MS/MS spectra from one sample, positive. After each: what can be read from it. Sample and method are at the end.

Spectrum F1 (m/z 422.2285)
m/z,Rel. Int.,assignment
371.2629,721,
295.1396,1003,C15H21NO5+•
253.1978,1122,
252.1855,1003,C19H24+•
249.1382,710,
230.1572,1615,
229.1547,10000,C11H21N2O3+
211.1442,2515,C11H19N2O2+
199.1425,840,C10H19N2O2+
185.1281,1984,C9H17N2O2+
180.1047,948,
171.1161,715,C13H15+
169.1318,786,C9H17N2O+
157.0998,840,C12H13+
155.0855,786,C12H11+
154.1216,1063,C9H16NO+
145.1006,829,C11H13+
135.1165,743,C10H15+
133.1032,721,
128.1072,2281,C7H14NO+
121.0981,743,
120.0802,2798,C8H10N+
116.0710,5371,C5H10NO2+
110.0724,1095,
109.0632,737,
98.0592,1133,C5H8NO+
95.0851,1555,C7H11+
86.0969,2559,C5H12N+
What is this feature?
Ion C21H32N3O6+, likely [M+H]+ of C21H31N3O6; structure open. This scan alone may not settle the call. (p = 0.85). It comes off at 4.1 min.

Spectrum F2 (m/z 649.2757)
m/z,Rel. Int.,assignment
555.2426,427,
473.2280,563,
386.1303,497,
385.1290,1182,
369.1221,646,
368.1223,1940,
367.1171,10000,C21H19O6+
355.1164,2102,C20H19O6+
337.1010,488,
336.0949,2036,
335.0911,8730,C20H15O5+
329.1532,466,
323.0868,499,C14H15N2O7+
320.0661,1147,C19H12O5+•
308.1091,425,
307.0971,974,
304.0715,620,
303.0668,2089,
263.0663,427,C12H11N2O5+
214.0599,479,
213.0538,3420,C13H9O3+
202.0582,803,
201.0546,5708,C12H9O3+
191.0712,403,
177.0532,2461,C10H9O3+
168.0728,519,
167.0701,3008,C9H11O3+
145.0277,775,C9H5O2+
Which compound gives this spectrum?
Ion C35H41N2O10+, likely [M+H]+ of C35H40N2O10; structure open. (p = 0.84). It comes off at 4.6 min.
Ranked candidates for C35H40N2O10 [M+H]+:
  10% COc1cc(C=CC(=O)NCCCCNC(=O)C=Cc2cc(OC)c3c(c2)C(CO)C(c2cc(OC)c(O)c(OC)c2)O3)ccc1O (in silico)
  90% none of these

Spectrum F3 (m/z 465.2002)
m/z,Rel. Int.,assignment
465.2016,1208,precursor
463.2325,627,
462.3024,696,
448.3434,2181,
422.2988,1129,
344.1714,897,
343.1657,589,
297.1254,1560,
255.1117,551,
215.1384,798,
209.1072,663,C14H13N2+
188.1470,734,
188.0706,566,C11H10NO2+
187.1445,6650,
180.1007,803,C10H14NO2+
164.0694,936,C9H10NO2+
159.0904,884,C10H11N2+
157.0812,729,
156.0765,10000,C9H11NNa+
152.0681,925,C6H11NNaO2+
146.0600,652,C9H8NO+
142.1221,614,C8H16NO+
137.0603,607,
120.0803,1422,C8H10N+
116.0715,576,
110.0711,6670,
107.0866,604,
86.0974,717,
Which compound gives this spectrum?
Ion C24H30N2NaO6+, likely [M+Na]+ of C24H30N2O6; structure open. Likely class: Cinnamic acids and derivatives. Another ion of the same compound would help confirm this. (p = 0.83). It comes off at 4.1 min.

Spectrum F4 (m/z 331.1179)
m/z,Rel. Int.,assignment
295.0965,3696,C18H15O4+ loss of 2 H2O
277.0859,6519,C18H13O3+ loss of 3 H2O
271.0997,840,
268.1039,1987,
267.1028,10000,
259.0718,1406,
254.0888,737,
253.0865,2294,C16H13O3+ loss of C2H6O3
250.0937,1571,
249.0914,7607,C17H13O2+ loss of CH6O4
239.1052,1816,C16H15O2+ loss of C2H4O4
232.0849,737,
231.0800,3362,C17H11O+
225.0910,6763,C15H13O2+
222.0991,1321,
221.0968,4014,
219.0814,826,
210.0683,1378,
209.1308,887,C16H17+
207.0798,2115,C15H11O+
203.0834,1029,C16H11+
197.0964,1221,C14H13O+
183.0819,805,
179.0844,1215,C14H11+
173.0598,3145,C11H9O2+
145.0642,2649,C10H9O+
107.0491,6636,C7H7O+
95.0852,784,C7H11+
Annotation?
Ion C18H19O6+, likely [M+H]+ of C18H18O6; structure open. (p = 0.97). It comes off at 3.9 min.

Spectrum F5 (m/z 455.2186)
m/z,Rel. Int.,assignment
453.3152,4290,
452.3112,10000,
408.3202,656,
407.3100,1473,
406.3049,2905,
285.1837,868,C19H25O2+
279.1686,1558,C15H23N2O3+
267.1210,547,C14H19O5+
228.0450,1158,
209.0784,572,C11H13O4+
178.0565,740,
177.0543,9526,C10H9O3+
169.1019,541,
157.0793,617,
156.0765,3728,
149.0583,639,C9H9O2+
146.0310,511,
145.0278,2522,C9H5O2+
144.1002,823,C7H14NO2+
142.9389,740,
137.0594,634,C8H9O2+
135.1153,564,C10H15+
133.1014,606,C10H13+
123.0400,497,
112.0868,944,
111.0789,667,C7H11O+
110.0710,4399,
91.0548,488,C7H7+
Which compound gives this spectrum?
Tentative composition C25H31N2O6+. This scan alone may not settle the call. (p = 0.67). It comes off at 4.4 min.
Ranked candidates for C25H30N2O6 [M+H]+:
  13% COc1cc(C=CC(=O)NCCCCCNC(=O)C=Cc2ccc(O)c(OC)c2)ccc1O (in silico)
  87% none of these

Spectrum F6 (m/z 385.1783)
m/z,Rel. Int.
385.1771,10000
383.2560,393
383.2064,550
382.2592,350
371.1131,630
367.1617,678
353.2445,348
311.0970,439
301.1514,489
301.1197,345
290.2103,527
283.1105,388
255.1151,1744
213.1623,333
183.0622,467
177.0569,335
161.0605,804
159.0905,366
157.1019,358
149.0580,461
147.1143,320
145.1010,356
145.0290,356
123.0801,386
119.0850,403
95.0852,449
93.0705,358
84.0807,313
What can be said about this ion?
By mass alone: 159.0905 C10H11N2+, 145.1010 C11H13+, 119.0850 C9H11+, 95.0852 C7H11+, 93.0705 C7H9+, 84.0807 C5H10N+. Possible markers: 159.0905 (tryptophan immonium), 84.0807 (lysine or pipecolate immonium). It comes off at 4.2 min.

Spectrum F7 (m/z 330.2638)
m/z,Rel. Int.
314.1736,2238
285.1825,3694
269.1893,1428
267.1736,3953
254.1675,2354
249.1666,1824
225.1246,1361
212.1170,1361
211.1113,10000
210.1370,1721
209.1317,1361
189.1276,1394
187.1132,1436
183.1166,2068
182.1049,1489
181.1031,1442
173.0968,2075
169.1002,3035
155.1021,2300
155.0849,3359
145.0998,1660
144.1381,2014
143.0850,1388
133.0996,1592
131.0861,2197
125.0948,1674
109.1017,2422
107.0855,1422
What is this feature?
The ion is C18H36NO4+. This scan alone may not settle the call. Much of the strong signal is not assigned to this ion. It comes off at 4.4 min.

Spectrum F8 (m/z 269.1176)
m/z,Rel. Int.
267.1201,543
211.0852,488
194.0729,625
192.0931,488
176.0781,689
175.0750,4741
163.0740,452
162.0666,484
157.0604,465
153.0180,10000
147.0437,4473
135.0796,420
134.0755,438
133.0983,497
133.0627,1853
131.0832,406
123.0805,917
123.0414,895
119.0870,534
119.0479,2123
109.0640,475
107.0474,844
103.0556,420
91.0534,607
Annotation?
The ion is C17H17O3+. This scan alone may not settle the call. Much of the strong signal is not assigned to this ion. It comes off at 4.5 min.

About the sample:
Species: Mus musculus
Acquired on: maXis
Preparation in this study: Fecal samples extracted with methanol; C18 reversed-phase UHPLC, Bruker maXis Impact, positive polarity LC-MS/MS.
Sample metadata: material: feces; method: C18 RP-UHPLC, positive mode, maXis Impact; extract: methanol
Title: SEED Mouse Fecal
Tags: mouse, fecal, SEED
Accession: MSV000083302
